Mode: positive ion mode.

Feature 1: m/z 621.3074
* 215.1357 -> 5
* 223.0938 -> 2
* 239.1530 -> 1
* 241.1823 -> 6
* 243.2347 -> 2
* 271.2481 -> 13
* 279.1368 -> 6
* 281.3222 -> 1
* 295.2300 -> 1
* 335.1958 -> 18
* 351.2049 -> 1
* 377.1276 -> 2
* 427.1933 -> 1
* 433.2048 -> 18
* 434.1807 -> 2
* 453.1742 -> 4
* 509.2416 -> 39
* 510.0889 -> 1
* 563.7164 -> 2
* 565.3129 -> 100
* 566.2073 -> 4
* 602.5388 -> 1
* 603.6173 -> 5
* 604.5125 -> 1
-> Ion formula C33H51O7P2+; adduct and structure open. This scan alone may not settle the call. Much of the strong signal is not assigned to this ion. It comes off at 32.4 min.

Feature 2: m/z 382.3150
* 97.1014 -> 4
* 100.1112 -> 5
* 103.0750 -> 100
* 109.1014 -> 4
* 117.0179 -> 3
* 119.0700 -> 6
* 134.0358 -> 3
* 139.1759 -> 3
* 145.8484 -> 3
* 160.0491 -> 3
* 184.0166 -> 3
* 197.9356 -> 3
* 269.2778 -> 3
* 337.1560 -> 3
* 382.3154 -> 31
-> Fragments with one fitting formula: 119.0700 C5H11O3+, 103.0750 C5H11O2+, 100.1112 C6H14N+. It comes off at 32.9 min.

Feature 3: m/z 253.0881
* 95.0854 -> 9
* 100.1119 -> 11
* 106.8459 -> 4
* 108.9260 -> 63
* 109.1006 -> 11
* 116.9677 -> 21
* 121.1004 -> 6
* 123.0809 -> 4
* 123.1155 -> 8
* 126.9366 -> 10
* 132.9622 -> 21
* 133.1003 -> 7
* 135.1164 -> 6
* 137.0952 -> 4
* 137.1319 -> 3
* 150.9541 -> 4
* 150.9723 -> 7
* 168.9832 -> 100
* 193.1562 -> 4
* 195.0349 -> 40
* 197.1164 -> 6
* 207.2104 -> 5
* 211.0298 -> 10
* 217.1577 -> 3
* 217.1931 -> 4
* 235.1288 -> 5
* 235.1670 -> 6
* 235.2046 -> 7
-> Fragments with one fitting formula: 135.1164 C10H15+, 133.1003 C10H13+, 121.1004 C9H13+, 109.1006 C8H13+, 95.0854 C7H11+. It comes off at 33.1 min.

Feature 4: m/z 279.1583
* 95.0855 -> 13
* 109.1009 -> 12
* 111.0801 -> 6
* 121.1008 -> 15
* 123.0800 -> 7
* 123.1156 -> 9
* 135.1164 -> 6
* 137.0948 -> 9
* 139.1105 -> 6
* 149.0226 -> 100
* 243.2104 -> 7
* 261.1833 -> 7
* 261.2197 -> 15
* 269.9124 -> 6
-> Likely formula C16H22O4 ([M+H]+, ion C16H23O4+). Likely class: Benzene and substituted derivatives. It comes off at 33.5 min.
Fragment ions: 149.0226: C8H5O3+; 139.1105: C9H15O+; 137.0948: C9H13O+; 135.1164: C10H15+; 123.1156: C9H15+; 123.0800: C8H11O+; 121.1008: C9H13+; 111.0801: C7H11O+; 109.1009: C8H13+; 95.0855: C7H11+
Candidates for C16H22O4 [M+H]+, with the chance of each: 0.30 Dibutyl phthalate, CCCCOC(=O)c1ccccc1C(=O)OCCCC; 0.07 Diisobutyl phthalate, CC(C)COC(=O)c1ccccc1C(=O)OCC(C)C; 0.05 MEHP, CCCCC(CC)COC(=O)c1ccccc1C(=O)O; 0.58 none of these

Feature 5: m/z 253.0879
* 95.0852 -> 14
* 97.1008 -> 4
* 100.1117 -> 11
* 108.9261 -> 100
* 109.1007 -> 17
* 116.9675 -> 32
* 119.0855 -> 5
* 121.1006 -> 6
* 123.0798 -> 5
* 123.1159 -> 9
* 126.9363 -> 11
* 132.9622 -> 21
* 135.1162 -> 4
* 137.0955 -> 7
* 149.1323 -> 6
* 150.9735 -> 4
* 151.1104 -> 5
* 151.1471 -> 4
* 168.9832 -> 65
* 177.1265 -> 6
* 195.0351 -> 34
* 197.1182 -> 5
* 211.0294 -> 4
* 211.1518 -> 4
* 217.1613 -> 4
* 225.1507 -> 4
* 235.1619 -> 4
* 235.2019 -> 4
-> Fragments with one fitting formula: 149.1323 C11H17+, 137.0955 C9H13O+, 123.1159 C9H15+, 121.1006 C9H13+, 109.1007 C8H13+, 95.0852 C7H11+. It comes off at 34.1 min.

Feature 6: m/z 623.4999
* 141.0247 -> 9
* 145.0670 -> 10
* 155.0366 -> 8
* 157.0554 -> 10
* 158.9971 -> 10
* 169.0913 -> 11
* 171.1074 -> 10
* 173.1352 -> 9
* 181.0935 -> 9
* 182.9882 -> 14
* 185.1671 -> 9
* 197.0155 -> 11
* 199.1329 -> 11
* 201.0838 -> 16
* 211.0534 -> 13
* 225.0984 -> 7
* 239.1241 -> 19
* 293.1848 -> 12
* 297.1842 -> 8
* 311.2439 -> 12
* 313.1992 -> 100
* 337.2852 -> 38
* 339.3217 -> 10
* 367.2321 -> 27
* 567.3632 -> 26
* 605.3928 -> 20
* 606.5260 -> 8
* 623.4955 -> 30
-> Ion formula C41H67O4+; adduct and structure open. This scan alone may not settle the call. Much of the strong signal is not assigned to this ion. It comes off at 34.8 min.

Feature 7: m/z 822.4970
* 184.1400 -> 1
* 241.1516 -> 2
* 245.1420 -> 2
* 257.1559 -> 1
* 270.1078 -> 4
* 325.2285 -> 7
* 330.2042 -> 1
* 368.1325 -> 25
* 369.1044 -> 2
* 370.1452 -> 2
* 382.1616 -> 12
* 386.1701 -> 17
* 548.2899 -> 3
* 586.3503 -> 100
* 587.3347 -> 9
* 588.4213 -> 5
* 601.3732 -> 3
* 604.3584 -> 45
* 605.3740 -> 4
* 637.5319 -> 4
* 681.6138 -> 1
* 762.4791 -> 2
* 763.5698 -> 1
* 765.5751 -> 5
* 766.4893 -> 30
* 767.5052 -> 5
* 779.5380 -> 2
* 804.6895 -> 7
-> Likely formula C48H69N3O7 ([M+Na]+, ion C48H69N3NaO7+). This scan alone may not settle the call. It comes off at 34.9 min.
Fragment ions: 382.1616: C20H25NNaO5+; 368.1325: C18H21N2NaO5+•
Candidates for C48H69N3O7 [M+Na]+, with the chance of each: 0.05 CC(C)(C)c1cc(Cn2c(=O)n(Cc3cc(C(C)(C)C)c(O)c(C(C)(C)C)c3)c(=O)n(Cc3cc(C(C)(C)C)c(O)c(C(C)(C)CO)c3)c2=O)cc(C(C)(C)C)c1O (in silico); 0.03 CC(C)(C)c1cc(Cn2c(=O)n(Cc3cc(C(C)(C)C)c(O)c(C(C)(C)C)c3)c(=O)n(C(O)c3cc(C(C)(C)C)c(O)c(C(C)(C)C)c3)c2=O)cc(C(C)(C)C)c1O (in silico); 0.03 CC(C)(C)c1cc(Cn2c(=O)n(Cc3cc(C(C)(C)C)c(O)c(C(C)(C)C)c3)c(=O)n(Cc3cc(C(C)(C)C)c(O)c(C(C)(C)C)c3O)c2=O)cc(C(C)(C)C)c1O (in silico); 0.89 none of these

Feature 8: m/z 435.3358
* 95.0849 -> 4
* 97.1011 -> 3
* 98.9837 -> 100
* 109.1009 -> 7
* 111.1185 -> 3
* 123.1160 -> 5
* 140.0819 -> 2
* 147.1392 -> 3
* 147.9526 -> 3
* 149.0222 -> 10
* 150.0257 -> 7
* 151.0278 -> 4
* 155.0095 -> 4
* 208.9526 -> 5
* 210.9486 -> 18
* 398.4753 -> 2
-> Fragments with one fitting formula: 123.1160 C9H15+, 109.1009 C8H13+. It comes off at 35.3 min.

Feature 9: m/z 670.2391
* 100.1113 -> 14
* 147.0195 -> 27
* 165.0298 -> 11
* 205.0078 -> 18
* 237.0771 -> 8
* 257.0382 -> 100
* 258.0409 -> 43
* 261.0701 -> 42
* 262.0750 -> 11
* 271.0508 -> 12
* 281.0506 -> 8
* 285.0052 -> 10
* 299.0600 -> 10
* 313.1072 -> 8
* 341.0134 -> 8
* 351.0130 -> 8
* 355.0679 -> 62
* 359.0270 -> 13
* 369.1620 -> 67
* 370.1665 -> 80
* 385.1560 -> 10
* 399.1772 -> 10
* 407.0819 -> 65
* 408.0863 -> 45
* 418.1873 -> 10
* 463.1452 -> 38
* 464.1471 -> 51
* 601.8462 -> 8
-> Reads as siloxane background ion. This scan alone may not settle the call. It comes off at 35.7 min.

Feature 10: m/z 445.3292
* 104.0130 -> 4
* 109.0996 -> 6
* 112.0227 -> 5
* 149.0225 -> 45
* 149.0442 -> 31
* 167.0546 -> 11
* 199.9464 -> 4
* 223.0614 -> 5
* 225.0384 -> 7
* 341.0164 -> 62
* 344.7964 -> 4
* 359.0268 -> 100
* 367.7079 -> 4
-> Reads as siloxane background ion. It comes off at 36.0 min.

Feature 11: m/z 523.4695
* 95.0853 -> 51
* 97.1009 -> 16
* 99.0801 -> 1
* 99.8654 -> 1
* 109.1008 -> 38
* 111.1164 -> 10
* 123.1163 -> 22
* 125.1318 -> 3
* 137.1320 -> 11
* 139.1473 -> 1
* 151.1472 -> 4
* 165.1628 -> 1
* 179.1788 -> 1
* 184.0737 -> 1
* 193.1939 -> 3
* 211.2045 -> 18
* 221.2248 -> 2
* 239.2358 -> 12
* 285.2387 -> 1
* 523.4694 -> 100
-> Best ion formula, uncertain: C33H63O4+. It comes off at 36.3 min.
Fragment ions: 523.4694: C33H63O4+ (precursor); 239.2358: C16H31O+; 221.2248: C16H29+; 211.2045: C14H27O+; 193.1939: C14H25+; 151.1472: C11H19+; 137.1320: C10H17+; 125.1318: C9H17+; 123.1163: C9H15+; 111.1164: C8H15+; 109.1008: C8H13+; 97.1009: C7H13+; 95.0853: C7H11+

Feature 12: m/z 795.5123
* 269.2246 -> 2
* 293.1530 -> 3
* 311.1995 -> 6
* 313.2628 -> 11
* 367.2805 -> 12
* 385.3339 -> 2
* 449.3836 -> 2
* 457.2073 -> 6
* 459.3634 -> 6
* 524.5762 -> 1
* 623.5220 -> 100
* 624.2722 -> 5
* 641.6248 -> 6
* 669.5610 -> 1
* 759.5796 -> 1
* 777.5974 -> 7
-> Likely formula C44H77O11P ([M+H-H2O]+, ion C44H76O10P+). This scan alone may not settle the call. It comes off at 36.4 min.
Fragment ions: 623.5220: C38H71O6+; 311.1995: C21H27O2+

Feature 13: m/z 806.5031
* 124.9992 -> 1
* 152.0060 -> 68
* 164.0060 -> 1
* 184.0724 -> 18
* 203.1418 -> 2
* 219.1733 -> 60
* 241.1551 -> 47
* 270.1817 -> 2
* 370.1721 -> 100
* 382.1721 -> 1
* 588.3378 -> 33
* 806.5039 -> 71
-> [M+Na]+ of C48H69N3O6; a weak lead is CC(C)Cc1cc(Cn2c(=O)n(Cc3cc(CC(C)C)c(O)c(C(C)(C)C)c3)c(=O)n(Cc3cc(CC(C)C)c(O)c(C(C)(C)C)c3)c2=O)cc(C(C)(C)C)c1O or something close to it. Likely class: Benzene and substituted derivatives. It comes off at 36.8 min.
Fragment ions: 806.5039: C48H69N3NaO6+ (precursor); 588.3378: C33H47N3NaO5+; 370.1721: C18H25N3NaO4+; 241.1551: C15H22NaO+; 219.1733: C15H23O+; 184.0724: C10H11NNaO+; 152.0060: C3H3N3NaO3+
Candidates for C48H69N3O6 [M+Na]+, with the chance of each: 0.30 Irganox 3114, CC(C)(C)c1cc(Cn2c(=O)n(Cc3cc(C(C)(C)C)c(O)c(C(C)(C)C)c3)c(=O)n(Cc3cc(C(C)(C)C)c(O)c(C(C)(C)C)c3)c2=O)cc(C(C)(C)C)c1O; 0.03 CC(C)Cc1cc(Cn2c(=O)n(Cc3cc(CC(C)C)c(O)c(C(C)(C)C)c3)c(=O)n(Cc3cc(CC(C)C)c(O)c(C(C)(C)C)c3)c2=O)cc(C(C)(C)C)c1O; 0.67 none of these

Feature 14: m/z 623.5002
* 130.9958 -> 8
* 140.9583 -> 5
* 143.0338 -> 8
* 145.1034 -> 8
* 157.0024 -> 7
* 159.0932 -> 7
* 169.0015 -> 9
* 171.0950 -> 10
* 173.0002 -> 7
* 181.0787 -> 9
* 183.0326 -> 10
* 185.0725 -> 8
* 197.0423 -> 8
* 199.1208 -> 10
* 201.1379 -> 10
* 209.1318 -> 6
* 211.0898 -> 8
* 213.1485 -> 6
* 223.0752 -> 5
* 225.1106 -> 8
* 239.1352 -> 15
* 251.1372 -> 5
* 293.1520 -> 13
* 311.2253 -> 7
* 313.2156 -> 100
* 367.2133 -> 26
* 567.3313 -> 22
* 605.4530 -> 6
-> Likely formula C41H68O5 ([M+H-H2O]+, ion C41H67O4+). This scan alone may not settle the call. It comes off at 36.9 min.
Fragment ions: 313.2156: C21H29O2+; 293.1520: C20H21O2+; 225.1106: C12H17O4+; 223.0752: C15H11O2+; 213.1485: C12H21O3+; 209.1318: C16H17+; 143.0338: C6H7O4+

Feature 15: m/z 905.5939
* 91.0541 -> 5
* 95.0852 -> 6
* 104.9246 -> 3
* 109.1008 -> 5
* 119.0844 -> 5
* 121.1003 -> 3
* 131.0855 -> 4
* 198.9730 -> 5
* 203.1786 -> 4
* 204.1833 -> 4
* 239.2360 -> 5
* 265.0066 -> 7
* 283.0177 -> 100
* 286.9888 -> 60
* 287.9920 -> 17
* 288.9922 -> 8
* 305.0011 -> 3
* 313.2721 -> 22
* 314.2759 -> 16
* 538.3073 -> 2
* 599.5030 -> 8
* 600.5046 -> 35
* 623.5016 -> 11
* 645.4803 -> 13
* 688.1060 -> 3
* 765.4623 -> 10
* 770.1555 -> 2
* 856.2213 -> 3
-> Fragments with one fitting formula: 119.0844 C9H11+, 109.1008 C8H13+, 95.0852 C7H11+. It comes off at 36.9 min.

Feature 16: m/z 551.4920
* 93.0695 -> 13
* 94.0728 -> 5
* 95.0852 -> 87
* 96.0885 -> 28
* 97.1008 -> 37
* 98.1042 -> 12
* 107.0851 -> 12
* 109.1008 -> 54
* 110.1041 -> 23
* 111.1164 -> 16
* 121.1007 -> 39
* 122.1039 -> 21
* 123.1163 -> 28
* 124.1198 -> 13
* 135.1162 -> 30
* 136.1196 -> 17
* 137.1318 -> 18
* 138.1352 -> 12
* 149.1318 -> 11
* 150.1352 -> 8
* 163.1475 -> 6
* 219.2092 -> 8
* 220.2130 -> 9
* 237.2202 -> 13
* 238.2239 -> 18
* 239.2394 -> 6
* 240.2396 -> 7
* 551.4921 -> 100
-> Best ion formula, uncertain: C35H65O4+. It comes off at 37.6 min.

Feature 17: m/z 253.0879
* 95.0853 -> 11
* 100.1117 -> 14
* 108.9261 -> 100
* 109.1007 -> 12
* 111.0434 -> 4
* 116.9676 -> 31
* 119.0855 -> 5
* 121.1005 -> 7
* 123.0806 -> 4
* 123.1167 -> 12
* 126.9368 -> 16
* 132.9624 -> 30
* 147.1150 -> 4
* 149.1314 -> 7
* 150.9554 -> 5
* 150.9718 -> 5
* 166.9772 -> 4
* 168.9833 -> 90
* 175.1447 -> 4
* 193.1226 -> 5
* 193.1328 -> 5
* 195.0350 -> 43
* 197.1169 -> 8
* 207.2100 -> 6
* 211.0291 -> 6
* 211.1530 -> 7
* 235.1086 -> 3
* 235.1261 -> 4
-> Fragments with one fitting formula: 149.1314 C11H17+, 123.1167 C9H15+, 121.1005 C9H13+, 119.0855 C9H11+, 109.1007 C8H13+, 95.0853 C7H11+. It comes off at 37.9 min.

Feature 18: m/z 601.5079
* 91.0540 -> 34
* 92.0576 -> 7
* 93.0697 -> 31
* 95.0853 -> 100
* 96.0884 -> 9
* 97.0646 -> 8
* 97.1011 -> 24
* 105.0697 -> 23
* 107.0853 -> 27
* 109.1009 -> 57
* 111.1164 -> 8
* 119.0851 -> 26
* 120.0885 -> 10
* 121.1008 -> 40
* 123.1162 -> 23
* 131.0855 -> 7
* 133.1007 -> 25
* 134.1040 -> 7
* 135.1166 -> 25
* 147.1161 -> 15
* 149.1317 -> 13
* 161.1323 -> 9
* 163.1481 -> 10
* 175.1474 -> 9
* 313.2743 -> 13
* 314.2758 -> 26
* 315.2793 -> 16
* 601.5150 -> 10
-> Fragments with one fitting formula: 163.1481 C12H19+, 161.1323 C12H17+, 149.1317 C11H17+, 147.1161 C11H15+, 135.1166 C10H15+, 133.1007 C10H13+, 131.0855 C10H11+, 123.1162 C9H15+, 121.1008 C9H13+, 119.0851 C9H11+, 111.1164 C8H15+, 109.1009 C8H13+, 107.0853 C8H11+, 105.0697 C8H9+, 97.1011 C7H13+, 97.0646 C6H9O+, 95.0853 C7H11+, 93.0697 C7H9+, 91.0540 C7H7+. It comes off at 37.9 min.

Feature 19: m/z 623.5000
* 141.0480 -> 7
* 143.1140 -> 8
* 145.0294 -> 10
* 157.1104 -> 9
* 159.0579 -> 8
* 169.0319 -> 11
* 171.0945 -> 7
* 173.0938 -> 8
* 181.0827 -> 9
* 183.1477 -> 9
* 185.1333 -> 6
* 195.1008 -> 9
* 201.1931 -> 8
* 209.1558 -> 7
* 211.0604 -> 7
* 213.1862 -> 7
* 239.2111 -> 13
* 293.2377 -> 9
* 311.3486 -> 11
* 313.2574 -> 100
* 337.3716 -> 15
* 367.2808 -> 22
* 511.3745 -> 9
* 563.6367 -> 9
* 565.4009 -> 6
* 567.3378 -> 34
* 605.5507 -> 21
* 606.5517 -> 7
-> Ion formula C41H67O4+; adduct and structure open. This scan alone may not settle the call. Much of the strong signal is not assigned to this ion. It comes off at 38.1 min.

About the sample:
Sample origin: Mus musculus
Acquired on: LTQ Orbitrap Velos Pro
Study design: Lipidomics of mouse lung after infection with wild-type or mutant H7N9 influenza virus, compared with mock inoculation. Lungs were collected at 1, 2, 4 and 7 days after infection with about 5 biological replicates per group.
Time: 2 days
Material: lung
Method: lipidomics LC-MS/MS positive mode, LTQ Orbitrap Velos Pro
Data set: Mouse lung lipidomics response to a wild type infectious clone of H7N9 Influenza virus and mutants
Tags: omics, lipidomics, H7N9
Repository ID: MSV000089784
